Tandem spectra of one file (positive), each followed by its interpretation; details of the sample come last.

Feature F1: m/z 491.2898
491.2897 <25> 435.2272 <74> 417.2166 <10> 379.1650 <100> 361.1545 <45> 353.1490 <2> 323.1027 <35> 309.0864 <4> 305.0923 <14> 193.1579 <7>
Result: C28H44O5P+; most likely C28H43O5P as [M+H]+. No structure assigned. RT 20.3 min.

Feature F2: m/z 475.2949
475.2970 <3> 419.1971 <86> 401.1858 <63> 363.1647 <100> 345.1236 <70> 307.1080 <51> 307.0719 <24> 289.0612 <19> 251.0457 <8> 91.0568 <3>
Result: Tentative composition C28H44O4P+. Much of the strong signal is not assigned to this ion. RT 20.3 min.

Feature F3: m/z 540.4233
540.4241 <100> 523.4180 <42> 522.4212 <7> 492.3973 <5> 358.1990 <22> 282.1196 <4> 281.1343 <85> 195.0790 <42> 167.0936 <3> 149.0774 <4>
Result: Tentative composition C31H58NO6+. This scan alone may not settle the call. RT 20.4 min.

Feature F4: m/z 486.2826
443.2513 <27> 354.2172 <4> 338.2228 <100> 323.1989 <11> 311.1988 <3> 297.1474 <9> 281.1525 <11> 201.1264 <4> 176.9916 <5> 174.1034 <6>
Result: Tentative composition C28H40NO6+. This scan alone may not settle the call. RT 20.4 min.

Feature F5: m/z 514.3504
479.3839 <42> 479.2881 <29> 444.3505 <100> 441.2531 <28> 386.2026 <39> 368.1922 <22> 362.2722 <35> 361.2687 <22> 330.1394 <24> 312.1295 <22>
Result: Tentative composition C31H48NO5+. This scan alone may not settle the call. RT 20.4 min.

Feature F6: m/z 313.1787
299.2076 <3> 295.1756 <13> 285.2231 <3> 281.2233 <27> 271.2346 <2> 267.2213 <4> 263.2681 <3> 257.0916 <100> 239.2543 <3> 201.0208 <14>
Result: Tentative composition C20H25O3+. This scan alone may not settle the call. Much of the strong signal is not assigned to this ion. RT 20.7 min.

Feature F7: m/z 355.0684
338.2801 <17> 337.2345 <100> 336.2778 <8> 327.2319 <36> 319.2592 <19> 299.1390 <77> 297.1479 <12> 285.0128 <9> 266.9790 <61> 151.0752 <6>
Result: Reads as siloxane background ion. This scan alone may not settle the call. RT 20.8 min.

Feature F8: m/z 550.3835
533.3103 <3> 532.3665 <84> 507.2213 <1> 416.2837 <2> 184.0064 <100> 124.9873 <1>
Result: Tentative composition C28H57NO7P+. RT 20.9 min.

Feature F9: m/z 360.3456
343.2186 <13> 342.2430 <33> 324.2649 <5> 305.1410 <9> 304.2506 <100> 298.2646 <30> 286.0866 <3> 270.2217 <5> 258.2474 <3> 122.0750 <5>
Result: Ion formula C21H46NO3+; adduct and structure open. This scan alone may not settle the call. Much of the strong signal is not assigned to this ion. RT 21.1 min.

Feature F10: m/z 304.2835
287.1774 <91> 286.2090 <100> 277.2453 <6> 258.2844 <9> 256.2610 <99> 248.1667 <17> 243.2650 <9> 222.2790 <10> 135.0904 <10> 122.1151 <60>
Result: Tentative composition C17H38NO3+. This scan alone may not settle the call. RT 21.1 min.

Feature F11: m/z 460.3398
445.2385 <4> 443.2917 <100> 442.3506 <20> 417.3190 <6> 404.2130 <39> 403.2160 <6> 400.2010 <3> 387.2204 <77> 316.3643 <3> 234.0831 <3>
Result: Ion formula C28H46NO4+; adduct and structure open. This scan alone may not settle the call. Much of the strong signal is not assigned to this ion. RT 21.3 min.

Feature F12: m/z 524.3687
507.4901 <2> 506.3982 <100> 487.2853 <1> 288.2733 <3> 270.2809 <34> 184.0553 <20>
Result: Ion formula C26H55NO7P+; adduct and structure open. This scan alone may not settle the call. Much of the strong signal is not assigned to this ion. RT 21.3 min.

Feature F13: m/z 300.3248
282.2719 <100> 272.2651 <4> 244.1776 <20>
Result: Ion formula C19H42NO+; adduct and structure open. This scan alone may not settle the call. Much of the strong signal is not assigned to this ion. RT 21.3 min.

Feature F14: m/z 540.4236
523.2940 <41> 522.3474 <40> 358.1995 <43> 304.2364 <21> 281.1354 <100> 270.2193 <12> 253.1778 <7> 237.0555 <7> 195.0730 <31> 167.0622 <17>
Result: Tentative composition C31H58NO6+. Much of the strong signal is not assigned to this ion. RT 21.5 min.

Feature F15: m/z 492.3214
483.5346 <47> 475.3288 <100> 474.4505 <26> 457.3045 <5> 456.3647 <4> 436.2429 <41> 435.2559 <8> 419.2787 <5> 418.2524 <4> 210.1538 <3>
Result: Ion formula C28H47NO4P+; adduct and structure open. This ion alone may not settle the call. Much of the strong signal is not assigned to this ion. RT 21.5 min.

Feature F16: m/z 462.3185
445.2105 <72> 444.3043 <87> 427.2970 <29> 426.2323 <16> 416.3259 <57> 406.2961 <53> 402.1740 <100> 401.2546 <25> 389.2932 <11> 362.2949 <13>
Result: Tentative composition C27H44NO5+. RT 21.6 min.

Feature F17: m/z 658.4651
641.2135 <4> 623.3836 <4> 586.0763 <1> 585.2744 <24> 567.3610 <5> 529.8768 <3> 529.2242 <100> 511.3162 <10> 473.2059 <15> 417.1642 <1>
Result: Ion formula C39H64NO7+; adduct and structure open. This scan alone may not settle the call. Much of the strong signal is not assigned to this ion. RT 21.7 min.

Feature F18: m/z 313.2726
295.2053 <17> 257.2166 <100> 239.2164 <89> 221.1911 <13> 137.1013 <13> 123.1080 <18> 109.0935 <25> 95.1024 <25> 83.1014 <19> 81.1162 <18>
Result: Tentative composition C19H37O3+. This scan alone may not settle the call. Much of the strong signal is not assigned to this ion. RT 21.8 min.

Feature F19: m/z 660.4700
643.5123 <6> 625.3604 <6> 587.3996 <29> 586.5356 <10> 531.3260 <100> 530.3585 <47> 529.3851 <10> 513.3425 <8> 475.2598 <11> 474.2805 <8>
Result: Tentative composition C39H64NO7+. The selected precursor is its M+2 isotope peak. RT 21.8 min.

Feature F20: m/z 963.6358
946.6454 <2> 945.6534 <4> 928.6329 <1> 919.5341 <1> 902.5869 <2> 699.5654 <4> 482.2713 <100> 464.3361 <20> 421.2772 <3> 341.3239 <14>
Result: Tentative composition C46H97N2O14P2+. This scan alone may not settle the call. RT 22.1 min.

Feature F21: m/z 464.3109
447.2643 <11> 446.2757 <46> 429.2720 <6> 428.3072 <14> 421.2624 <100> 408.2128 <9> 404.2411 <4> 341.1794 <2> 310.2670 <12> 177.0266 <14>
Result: Ion formula C23H47NO6P+; adduct and structure open. This scan alone may not settle the call. RT 22.2 min.

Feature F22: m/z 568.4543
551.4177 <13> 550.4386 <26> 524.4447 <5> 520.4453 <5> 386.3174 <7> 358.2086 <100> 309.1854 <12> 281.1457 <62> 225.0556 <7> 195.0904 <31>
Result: Tentative composition C33H62NO6+. This scan alone may not settle the call. RT 22.2 min.

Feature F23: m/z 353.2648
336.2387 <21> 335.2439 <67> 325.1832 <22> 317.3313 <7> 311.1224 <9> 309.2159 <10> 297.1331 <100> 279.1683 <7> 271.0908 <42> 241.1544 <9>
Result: Tentative composition C19H38NaO4+. This ion alone may not settle the call. Much of the strong signal is not assigned to this ion. RT 22.3 min.

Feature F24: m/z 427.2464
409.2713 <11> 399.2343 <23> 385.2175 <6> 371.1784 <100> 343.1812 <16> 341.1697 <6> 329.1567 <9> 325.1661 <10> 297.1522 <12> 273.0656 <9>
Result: Ion formula C26H35O5+; adduct and structure open. This scan alone may not settle the call. Much of the strong signal is not assigned to this ion. RT 22.3 min.

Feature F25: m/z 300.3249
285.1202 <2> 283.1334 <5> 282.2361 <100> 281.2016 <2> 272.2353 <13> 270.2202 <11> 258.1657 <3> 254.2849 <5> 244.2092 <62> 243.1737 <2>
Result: Tentative composition C19H42NO+. This scan alone may not settle the call. Much of the strong signal is not assigned to this ion. RT 22.4 min.

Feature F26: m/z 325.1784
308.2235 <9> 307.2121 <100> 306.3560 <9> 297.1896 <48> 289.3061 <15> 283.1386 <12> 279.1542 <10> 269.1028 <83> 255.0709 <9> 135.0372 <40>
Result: Tentative composition C21H25O3+. This scan alone may not settle the call. Much of the strong signal is not assigned to this ion. RT 22.4 min.

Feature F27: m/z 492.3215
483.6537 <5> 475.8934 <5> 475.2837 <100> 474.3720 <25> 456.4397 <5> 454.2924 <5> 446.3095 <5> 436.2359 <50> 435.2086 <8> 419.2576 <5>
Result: Tentative composition C28H47NO4P+. This ion alone may not settle the call. RT 22.5 min.

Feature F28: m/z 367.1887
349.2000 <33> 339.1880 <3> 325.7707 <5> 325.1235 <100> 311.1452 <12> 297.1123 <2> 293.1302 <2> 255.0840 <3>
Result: Tentative composition C23H27O4+. This scan alone may not settle the call. Much of the strong signal is not assigned to this ion. RT 22.6 min.

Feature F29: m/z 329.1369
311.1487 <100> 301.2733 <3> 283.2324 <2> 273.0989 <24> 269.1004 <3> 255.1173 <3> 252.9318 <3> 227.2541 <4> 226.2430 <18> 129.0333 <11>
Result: Tentative composition C19H21O5+. This scan alone may not settle the call. Much of the strong signal is not assigned to this ion. RT 22.7 min.

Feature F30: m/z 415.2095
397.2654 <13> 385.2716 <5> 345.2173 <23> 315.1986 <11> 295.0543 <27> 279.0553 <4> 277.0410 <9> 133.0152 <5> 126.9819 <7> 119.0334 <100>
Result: Tentative composition C24H31O6+. This scan alone may not settle the call. RT 22.7 min.
Possible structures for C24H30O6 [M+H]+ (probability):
- Dimethyldibenzylidene sorbitol, Cc1ccc(C2OC3COC(c4ccc(C)c(C)c4)OC3C(C(O)CO)O2)cc1C (0.10)
- CCc1ccc(C2OC3COC(c4ccc(CC)cc4)OC3C(C(O)CO)O2)cc1 (0.05)
- other (0.85)

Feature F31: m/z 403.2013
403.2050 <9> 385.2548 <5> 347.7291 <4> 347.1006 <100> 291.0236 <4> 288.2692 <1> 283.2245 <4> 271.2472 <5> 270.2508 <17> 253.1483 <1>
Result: Tentative composition C23H32O4P+. This scan alone may not settle the call. Much of the strong signal is not assigned to this ion. RT 22.7 min.

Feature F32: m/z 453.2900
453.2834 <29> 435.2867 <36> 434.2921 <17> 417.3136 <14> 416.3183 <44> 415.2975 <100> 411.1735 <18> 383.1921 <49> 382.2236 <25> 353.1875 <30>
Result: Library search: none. Formula: undetermined. Mass differences fit HCl to 417.3136. RT 22.7 min.

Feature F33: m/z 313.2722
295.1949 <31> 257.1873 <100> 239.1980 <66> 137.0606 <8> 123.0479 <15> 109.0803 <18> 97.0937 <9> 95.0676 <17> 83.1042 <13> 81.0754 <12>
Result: Ion formula C19H37O3+; adduct and structure open. This scan alone may not settle the call. Much of the strong signal is not assigned to this ion. RT 22.8 min.

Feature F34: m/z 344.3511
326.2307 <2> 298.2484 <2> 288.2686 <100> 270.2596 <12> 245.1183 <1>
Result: Tentative composition C21H46NO2+. This scan alone may not settle the call. Much of the strong signal is not assigned to this ion. RT 22.8 min.

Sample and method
Organism: Homo sapiens
MS platform: LTQ Orbitrap Velos
Preparation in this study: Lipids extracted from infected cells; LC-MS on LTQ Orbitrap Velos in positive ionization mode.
Sample metadata: method: lipidomics, positive ionization, LTQ Orbitrap Velos; time: 72 h post-infection; treatment: icSARS-CoV delta ORF6 mutant infection; strain: 2B4; material: cells; dose: MOI 5
Title: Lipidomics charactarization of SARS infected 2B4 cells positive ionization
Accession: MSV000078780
